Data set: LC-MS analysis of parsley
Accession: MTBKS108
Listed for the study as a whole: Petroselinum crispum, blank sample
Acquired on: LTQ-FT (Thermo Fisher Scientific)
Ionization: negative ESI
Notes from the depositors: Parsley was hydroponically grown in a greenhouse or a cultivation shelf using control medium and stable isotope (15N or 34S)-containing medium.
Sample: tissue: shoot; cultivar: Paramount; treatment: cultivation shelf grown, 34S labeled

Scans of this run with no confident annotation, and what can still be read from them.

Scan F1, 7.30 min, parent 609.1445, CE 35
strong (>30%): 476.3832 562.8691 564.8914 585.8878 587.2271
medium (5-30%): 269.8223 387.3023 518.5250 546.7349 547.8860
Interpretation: Best ion formula, uncertain: C27H29O16-. A better scan would help confirm this. Some main peaks are unassigned, so the spectrum may be mixed.

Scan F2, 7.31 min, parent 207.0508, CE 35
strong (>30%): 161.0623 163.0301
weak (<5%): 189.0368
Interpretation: Best ion formula, uncertain: C7H11O7-. A better scan would help confirm this. Some main peaks are unassigned, so the spectrum may be mixed.

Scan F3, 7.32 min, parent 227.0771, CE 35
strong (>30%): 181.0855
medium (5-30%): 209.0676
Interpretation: Best ion formula, uncertain: C7H15O8-. A better scan would help confirm this. Some main peaks are unassigned, so the spectrum may be mixed.

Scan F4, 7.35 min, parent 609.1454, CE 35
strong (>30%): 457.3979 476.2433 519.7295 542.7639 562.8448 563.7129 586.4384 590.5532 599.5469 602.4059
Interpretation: Best ion formula, uncertain: C27H29O16-. Some main peaks are unassigned, so the spectrum may be mixed.

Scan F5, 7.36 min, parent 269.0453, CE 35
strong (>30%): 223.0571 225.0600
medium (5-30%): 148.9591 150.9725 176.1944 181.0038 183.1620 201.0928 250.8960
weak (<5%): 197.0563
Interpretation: Composition C15H9O5-; not identified further. A better scan would help confirm this. Some main peaks are unassigned, so the spectrum may be mixed.

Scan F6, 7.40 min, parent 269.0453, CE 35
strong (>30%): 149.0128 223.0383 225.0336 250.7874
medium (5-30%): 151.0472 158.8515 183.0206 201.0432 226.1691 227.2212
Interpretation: Best ion formula, uncertain: C15H9O5-. Some main peaks are unassigned, so the spectrum may be mixed.

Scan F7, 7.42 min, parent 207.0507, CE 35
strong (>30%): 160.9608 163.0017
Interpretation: Best ion formula, uncertain: C7H11O7-. Some main peaks are unassigned, so the spectrum may be mixed.

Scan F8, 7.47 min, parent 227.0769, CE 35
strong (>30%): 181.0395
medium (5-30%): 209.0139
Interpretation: Best ion formula, uncertain: C7H15O8-. Another ion of the same compound would help confirm this. Some main peaks are unassigned, so the spectrum may be mixed.

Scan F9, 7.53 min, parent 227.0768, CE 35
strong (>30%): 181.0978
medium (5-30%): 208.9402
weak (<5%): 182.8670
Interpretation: Best ion formula, uncertain: C7H15O8-. Another ion of the same compound would help confirm this. Some main peaks are unassigned, so the spectrum may be mixed.

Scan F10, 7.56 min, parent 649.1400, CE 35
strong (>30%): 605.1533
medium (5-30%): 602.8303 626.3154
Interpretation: Formula candidates: C29H29O17- (score 0.49, explains 38%); C40H23F2N2O3S- (score 0.09, explains 43%).

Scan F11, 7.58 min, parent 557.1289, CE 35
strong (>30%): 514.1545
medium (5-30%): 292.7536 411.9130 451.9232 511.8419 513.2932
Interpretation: Formula candidates: C31H27O6P2- (score 0.09, explains 29%).

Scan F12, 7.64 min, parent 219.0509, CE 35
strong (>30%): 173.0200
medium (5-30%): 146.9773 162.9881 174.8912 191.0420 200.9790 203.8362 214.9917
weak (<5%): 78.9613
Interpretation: Best ion formula, uncertain: C8H11O7-. A better scan would help confirm this. Some main peaks are unassigned, so the spectrum may be mixed.

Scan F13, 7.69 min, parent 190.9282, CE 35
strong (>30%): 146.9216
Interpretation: Likely inorganic or metal-containing ion. Confidence 0.65.

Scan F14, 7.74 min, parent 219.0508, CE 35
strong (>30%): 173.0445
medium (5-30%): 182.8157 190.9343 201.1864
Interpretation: Best ion formula, uncertain: C8H11O7-.

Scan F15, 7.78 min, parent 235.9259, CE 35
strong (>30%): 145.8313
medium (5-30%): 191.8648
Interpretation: Likely inorganic or metal-containing ion. A better scan would help confirm this. Confidence 0.78.

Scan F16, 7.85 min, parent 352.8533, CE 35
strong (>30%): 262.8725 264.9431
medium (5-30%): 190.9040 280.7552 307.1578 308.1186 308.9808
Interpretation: Likely inorganic or metal-containing ion. Confidence 0.65.

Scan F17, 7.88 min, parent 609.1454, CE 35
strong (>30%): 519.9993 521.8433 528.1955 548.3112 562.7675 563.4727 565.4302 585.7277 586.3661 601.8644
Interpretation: Best ion formula, uncertain: C27H29O16-. Some main peaks are unassigned, so the spectrum may be mixed.

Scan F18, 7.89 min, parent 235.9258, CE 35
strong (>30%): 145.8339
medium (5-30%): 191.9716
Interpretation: Likely inorganic or metal-containing ion. Confidence 0.65.

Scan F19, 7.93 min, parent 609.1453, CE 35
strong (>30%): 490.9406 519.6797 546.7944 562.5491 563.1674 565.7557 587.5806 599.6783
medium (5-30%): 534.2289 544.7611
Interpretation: Best ion formula, uncertain: C27H29O16-. Some main peaks are unassigned, so the spectrum may be mixed.

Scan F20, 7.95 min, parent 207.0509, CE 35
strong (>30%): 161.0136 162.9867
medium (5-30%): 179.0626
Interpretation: Best ion formula, uncertain: C7H11O7-. A better scan would help confirm this. Some main peaks are unassigned, so the spectrum may be mixed.

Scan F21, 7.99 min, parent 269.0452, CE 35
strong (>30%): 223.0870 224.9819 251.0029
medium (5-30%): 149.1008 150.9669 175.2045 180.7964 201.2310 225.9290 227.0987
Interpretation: Best ion formula, uncertain: C15H9O5-. A better scan would help confirm this. Some main peaks are unassigned, so the spectrum may be mixed.

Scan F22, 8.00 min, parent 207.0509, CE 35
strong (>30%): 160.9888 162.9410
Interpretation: Best ion formula, uncertain: C7H11O7-. A better scan would help confirm this. Some main peaks are unassigned, so the spectrum may be mixed.

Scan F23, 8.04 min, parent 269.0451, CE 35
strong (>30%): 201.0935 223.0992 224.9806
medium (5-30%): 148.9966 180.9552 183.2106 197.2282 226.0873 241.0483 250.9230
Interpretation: Best ion formula, uncertain: C15H9O5-. A better scan would help confirm this. Some main peaks are unassigned, so the spectrum may be mixed.

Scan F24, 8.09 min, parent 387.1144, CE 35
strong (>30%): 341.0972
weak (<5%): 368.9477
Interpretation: Formula candidates: C23H16FN2O3- (score 0.48, explains 66%).

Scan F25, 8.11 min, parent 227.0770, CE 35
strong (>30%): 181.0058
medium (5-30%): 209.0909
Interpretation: Best ion formula, uncertain: C7H15O8-. Another ion of the same compound would help confirm this. Some main peaks are unassigned, so the spectrum may be mixed.

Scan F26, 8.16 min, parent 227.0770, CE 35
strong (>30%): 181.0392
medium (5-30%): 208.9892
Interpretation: Best ion formula, uncertain: C7H15O8-. A better scan would help confirm this. Some main peaks are unassigned, so the spectrum may be mixed.

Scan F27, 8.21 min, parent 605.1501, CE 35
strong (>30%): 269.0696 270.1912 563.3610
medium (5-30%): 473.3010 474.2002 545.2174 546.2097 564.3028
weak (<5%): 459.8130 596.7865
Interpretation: Best ion formula, uncertain: C28H29O15-. Some main peaks are unassigned, so the spectrum may be mixed.

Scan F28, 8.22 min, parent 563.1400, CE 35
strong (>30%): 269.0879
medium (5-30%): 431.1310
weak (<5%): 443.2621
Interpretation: Formula candidates: C18H33N2O14P2- (score 0.23, explains 86%). The spectrum may be mixed.

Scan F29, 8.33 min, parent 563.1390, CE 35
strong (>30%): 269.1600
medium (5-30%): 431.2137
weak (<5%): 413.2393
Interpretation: Best ion formula, uncertain: C26H27O14-. The spectrum may be mixed.

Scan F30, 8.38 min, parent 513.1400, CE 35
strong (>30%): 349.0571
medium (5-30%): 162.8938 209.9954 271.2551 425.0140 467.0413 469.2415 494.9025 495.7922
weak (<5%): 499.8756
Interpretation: Formula candidates: C26H25O11- (score 0.35, explains 33%).

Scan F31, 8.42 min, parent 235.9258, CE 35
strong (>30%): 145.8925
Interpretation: Likely inorganic or metal-containing ion. Confidence 0.65.

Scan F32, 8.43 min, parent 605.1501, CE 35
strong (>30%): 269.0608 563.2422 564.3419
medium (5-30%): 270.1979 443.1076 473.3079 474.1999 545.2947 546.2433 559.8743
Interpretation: Best ion formula, uncertain: C28H29O15-. Some main peaks are unassigned, so the spectrum may be mixed.

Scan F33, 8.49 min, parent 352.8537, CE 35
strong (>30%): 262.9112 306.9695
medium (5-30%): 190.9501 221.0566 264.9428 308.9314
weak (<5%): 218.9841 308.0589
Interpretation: Likely inorganic or metal-containing ion. Confidence 0.80.

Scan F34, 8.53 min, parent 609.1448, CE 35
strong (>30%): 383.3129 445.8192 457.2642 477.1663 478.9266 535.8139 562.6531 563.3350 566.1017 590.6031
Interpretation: Best ion formula, uncertain: C27H29O16-. A better scan would help confirm this. Some main peaks are unassigned, so the spectrum may be mixed.
